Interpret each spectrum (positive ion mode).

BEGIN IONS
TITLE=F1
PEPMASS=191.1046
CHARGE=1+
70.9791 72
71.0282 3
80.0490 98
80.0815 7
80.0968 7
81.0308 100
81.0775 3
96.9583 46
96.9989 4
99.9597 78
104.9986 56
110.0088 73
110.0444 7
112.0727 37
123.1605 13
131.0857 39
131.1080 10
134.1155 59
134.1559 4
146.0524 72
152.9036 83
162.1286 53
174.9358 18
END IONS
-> Best ion formula, uncertain: C10H16NaO2+. This scan alone may not settle the call. Much of the strong signal is not assigned to this ion. tR 783 s.

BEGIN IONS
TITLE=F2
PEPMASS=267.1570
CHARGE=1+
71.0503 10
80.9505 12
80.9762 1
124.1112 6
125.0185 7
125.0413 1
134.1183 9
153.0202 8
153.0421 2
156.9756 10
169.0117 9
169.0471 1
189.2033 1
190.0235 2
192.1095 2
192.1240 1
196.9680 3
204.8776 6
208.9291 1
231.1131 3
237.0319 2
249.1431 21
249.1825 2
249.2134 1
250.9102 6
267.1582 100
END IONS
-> Low-mass fragments fit 134.1183 C6H16NO2+, 124.1112 C8H14N+. tR 784 s.

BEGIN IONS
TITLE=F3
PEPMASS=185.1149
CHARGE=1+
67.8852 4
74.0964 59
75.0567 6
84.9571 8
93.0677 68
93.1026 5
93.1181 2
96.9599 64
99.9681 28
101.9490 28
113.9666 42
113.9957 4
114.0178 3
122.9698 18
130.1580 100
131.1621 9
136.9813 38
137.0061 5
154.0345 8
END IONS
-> Low-mass fragments fit 74.0964 C4H12N+. tR 785 s.

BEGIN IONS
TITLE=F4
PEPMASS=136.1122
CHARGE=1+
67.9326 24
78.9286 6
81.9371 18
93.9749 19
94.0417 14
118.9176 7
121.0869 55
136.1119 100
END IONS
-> Best ion formula, uncertain: C9H14N+. Much of the strong signal is not assigned to this ion. tR 787 s.

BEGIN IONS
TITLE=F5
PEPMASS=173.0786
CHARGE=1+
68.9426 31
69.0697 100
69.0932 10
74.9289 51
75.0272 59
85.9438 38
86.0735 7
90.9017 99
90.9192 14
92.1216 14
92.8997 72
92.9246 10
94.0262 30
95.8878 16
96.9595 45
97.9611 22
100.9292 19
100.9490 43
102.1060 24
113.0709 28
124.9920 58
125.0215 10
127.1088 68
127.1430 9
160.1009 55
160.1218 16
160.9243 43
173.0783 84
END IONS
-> Reads as inorganic or metal-containing ion. This scan alone may not settle the call. tR 787 s.

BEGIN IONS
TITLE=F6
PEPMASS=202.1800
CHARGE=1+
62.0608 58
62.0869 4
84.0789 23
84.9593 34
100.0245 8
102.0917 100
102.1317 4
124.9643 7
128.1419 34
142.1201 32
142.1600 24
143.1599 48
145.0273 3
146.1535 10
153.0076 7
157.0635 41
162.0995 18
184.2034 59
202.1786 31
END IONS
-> Tentatively 4-Hydroxy-1-(2-hydroxyethyl)-2,2,6,6-tetramethylpiperidine, CC1(C)CC(O)CC(C)(C)N1CCO (C11H23NO2, [M+H]+). tR 788 s.

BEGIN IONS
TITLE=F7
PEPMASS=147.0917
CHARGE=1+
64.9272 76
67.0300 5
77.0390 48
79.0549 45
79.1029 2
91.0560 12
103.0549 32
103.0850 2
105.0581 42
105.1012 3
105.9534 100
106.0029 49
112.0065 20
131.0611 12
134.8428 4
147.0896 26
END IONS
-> Best ion formula, uncertain: C9H11N2+. Much of the strong signal is not assigned to this ion. tR 790 s.

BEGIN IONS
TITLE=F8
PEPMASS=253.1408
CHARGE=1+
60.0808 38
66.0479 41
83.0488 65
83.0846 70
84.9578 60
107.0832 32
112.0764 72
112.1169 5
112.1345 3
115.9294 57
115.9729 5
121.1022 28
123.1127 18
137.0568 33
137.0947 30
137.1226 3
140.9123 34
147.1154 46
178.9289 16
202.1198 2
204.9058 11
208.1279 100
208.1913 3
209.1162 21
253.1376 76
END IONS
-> Losses from the precursor: C6H10O4 to 107.0832. Low-mass fragments fit 83.0846 C6H11+, 60.0808 C3H10N+. tR 791 s.

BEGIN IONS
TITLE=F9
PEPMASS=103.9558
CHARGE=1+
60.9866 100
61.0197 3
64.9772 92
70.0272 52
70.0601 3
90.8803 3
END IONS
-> Reads as inorganic or metal-containing ion. tR 793 s.

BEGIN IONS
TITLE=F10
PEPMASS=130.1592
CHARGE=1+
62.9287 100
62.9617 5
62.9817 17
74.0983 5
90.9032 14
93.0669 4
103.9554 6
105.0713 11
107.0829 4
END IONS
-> Best ion formula, uncertain: C8H20N+. Much of the strong signal is not assigned to this ion. tR 793 s.

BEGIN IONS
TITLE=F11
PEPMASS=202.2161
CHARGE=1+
62.0615 60
62.0927 3
91.0540 27
98.8864 4
100.1120 48 C6H14N+
101.9414 14
102.0915 100 C5H12NO+
102.1339 3
103.0966 23
128.0678 3
128.1127 6
138.9605 14
142.1591 71 C9H20N+ loss of C3H8O
142.9525 6
143.0276 4
143.0815 29
143.1522 5
144.1637 19
146.1527 10
202.2163 33 precursor
END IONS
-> Likely formula C12H27NO ([M+H]+, ion C12H28NO+). This scan alone may not settle the call. tR 793 s.

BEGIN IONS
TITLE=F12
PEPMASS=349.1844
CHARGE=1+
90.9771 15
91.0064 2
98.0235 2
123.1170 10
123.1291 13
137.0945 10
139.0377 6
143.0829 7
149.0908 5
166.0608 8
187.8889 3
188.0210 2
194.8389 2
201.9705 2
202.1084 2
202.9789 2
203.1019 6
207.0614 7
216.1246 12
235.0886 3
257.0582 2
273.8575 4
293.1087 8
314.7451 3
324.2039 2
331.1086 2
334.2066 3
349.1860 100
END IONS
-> Low-mass fragments fit 123.1170 C9H15+, 98.0235 C4H4NO2+. tR 796 s.

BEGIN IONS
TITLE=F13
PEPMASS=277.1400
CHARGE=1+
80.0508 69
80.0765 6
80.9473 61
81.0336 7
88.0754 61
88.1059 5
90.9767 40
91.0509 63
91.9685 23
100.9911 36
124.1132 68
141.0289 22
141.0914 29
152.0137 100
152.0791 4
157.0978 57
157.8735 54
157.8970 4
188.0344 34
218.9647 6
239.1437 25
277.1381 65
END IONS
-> Low-mass fragments fit 141.0914 C8H13O2+, 88.0754 C4H10NO+, 81.0336 C5H5O+. tR 796 s.

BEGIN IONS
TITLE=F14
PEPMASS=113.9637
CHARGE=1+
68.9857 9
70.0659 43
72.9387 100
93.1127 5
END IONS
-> Reads as inorganic or metal-containing ion. This scan alone may not settle the call. tR 798 s.

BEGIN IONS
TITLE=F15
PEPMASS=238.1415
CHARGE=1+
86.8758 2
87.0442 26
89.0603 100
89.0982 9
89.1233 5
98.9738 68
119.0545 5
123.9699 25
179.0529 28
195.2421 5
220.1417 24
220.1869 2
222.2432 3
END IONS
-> Low-mass fragments fit 89.0603 C4H9O2+, 87.0442 C4H7O2+. Possible markers: 89.0603 (polyethylene glycol unit). tR 801 s.

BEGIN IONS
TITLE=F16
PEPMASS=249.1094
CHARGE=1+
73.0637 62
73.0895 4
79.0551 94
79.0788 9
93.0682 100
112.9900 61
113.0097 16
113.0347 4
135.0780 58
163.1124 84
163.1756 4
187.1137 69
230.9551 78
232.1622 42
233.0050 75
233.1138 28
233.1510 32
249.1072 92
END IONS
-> Low-mass fragments fit 163.1124 C11H15O+, 79.0551 C6H7+. tR 801 s.

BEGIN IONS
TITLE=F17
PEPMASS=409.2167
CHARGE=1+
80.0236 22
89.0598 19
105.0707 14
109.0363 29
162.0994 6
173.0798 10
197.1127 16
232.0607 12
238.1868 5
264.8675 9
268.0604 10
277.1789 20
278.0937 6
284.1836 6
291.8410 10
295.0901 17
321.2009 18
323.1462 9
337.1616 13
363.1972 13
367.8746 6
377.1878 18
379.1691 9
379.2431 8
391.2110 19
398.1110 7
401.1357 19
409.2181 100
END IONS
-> Low-mass fragments fit 105.0707 C8H9+, 89.0598 C4H9O2+, 80.0236 C3H2N3+. Possible markers: 89.0598 (polyethylene glycol unit). tR 804 s.

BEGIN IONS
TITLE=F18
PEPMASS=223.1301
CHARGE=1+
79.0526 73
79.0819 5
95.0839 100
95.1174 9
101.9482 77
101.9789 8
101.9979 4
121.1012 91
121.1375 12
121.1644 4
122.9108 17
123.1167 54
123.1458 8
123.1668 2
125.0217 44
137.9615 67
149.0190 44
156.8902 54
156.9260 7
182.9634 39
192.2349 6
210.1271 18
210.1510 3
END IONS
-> Low-mass fragments fit 123.1167 C9H15+. tR 809 s.

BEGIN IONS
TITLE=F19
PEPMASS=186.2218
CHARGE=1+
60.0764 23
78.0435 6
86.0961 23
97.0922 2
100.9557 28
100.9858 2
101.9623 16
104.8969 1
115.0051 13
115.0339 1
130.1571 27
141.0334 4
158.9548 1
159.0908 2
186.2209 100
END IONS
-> Best ion formula, uncertain: C12H28N+. tR 809 s.

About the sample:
Organism: Homo sapiens
Mass spectrometer: 6540 Q-TOF LC/MS
Preparation in this study: Intracellular metabolites extracted with cold acetonitrile/water and methanol:ACN:water; HSS T3 C18 reversed-phase UPLC, Agilent 6540 Q-TOF, positive mode, data-dependent MS/MS.
Time: 16 h
Material: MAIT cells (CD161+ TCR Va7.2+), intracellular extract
Treatment: IL-12/IL-18 cytokines
Title: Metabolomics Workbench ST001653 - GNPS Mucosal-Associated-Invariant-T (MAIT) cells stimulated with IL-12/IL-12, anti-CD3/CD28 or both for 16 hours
